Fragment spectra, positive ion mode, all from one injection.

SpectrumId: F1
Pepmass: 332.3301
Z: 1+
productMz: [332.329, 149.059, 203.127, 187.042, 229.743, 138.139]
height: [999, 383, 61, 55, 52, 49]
The ion is C23H42N+. A better scan would help confirm this.

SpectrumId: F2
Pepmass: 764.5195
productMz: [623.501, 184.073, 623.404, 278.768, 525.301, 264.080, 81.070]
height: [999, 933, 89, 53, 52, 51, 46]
Best ion formula, uncertain: C41H76NNaO8P+. (p = 0.61).
Assigned peaks: 81.070: C6H9+

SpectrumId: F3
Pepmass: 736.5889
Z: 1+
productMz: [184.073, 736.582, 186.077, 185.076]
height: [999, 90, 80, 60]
A weak lead: PC O-32:0;O, C40H82NO8P, [M+H]+. (p = 0.82).
Assigned peaks: 736.582: C40H83NO8P+ precursor; 184.073: C5H15NO4P+

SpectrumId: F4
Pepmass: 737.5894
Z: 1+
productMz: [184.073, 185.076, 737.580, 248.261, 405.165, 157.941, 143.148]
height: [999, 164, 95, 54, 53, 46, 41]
A weak lead: PC O-32:0;O, C40H82NO8P, [M+H]+. What was isolated is the M+1 isotope of that ion. (p = 0.74).

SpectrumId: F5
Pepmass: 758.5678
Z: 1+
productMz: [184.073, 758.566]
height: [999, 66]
Best ion formula, uncertain: C42H81NO8P+. Class: Glycerophospholipids. (p = 0.86).
Assigned peaks: 758.566: C42H81NO8P+ precursor; 184.073: C5H15NO4P+

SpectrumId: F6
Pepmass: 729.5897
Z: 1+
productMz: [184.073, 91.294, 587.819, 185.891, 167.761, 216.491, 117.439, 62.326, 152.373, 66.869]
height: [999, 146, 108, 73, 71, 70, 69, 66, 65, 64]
C41H82N2O6P+; most likely C41H81N2O6P as [M+H]+. No structure assigned. Class: Sphingolipids. (p = 0.88).
Assigned peaks: 184.073: C5H15NO4P+

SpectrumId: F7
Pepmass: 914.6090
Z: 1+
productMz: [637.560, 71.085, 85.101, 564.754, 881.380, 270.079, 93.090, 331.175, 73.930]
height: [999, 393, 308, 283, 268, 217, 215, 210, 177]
No confident match or formula.

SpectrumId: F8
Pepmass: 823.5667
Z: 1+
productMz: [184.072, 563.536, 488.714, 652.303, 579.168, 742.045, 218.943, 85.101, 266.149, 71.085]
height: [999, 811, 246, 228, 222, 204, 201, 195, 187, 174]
Unassigned.

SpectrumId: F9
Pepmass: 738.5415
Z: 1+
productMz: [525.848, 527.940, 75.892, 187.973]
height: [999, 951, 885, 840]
The ion is C40H78NNaO7P+. Another ion of the same compound would help confirm this. Much of the strong signal is not assigned to this ion.

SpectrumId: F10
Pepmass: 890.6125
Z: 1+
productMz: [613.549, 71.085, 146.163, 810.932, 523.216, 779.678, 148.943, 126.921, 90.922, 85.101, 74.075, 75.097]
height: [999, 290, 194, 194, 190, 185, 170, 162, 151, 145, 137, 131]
Unassigned.

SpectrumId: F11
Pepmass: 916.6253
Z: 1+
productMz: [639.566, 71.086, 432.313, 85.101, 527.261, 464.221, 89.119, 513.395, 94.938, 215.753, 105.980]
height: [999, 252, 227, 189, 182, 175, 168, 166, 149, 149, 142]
Unknown.

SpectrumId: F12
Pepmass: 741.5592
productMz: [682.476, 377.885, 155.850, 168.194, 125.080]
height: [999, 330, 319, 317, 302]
A weak lead: PC O-32:1, C40H80NO7P, [M+Na]+. What was isolated is the M+1 isotope of that ion. (p = 0.67).

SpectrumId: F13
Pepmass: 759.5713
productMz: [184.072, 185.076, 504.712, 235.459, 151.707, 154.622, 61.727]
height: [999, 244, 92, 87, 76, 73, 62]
Lipid PC 34:2 (C42H80NO8P, [M+H]+); chains and positions are not fixed. What was isolated is the M+1 isotope of that ion. (p = 0.93).

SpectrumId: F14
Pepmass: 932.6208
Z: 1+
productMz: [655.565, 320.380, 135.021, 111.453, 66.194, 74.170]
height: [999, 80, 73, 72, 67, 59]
Likely the lipid PI 40:4 (C49H87O13P, [M+NH4]+). (p = 0.81).
Assigned peaks: 655.565: C43H75O4+

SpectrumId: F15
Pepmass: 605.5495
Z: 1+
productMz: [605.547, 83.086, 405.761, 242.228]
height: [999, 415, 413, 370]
Best ion formula, uncertain: C39H73O4+.

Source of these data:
Sample origin: Homo sapiens
Acquired on: Thermo Q Exactive Orbitrap
This injection: material: prostate cancer cells; extract: butanol-methanol 1:1; genotype: THEM6 overexpression; strain: CWR22res; condition: CWR22res_T6_OE; chromatography: Reversed phase; Acquity CSH C18 (100 x 2.1mm, 1.7um)
Dataset: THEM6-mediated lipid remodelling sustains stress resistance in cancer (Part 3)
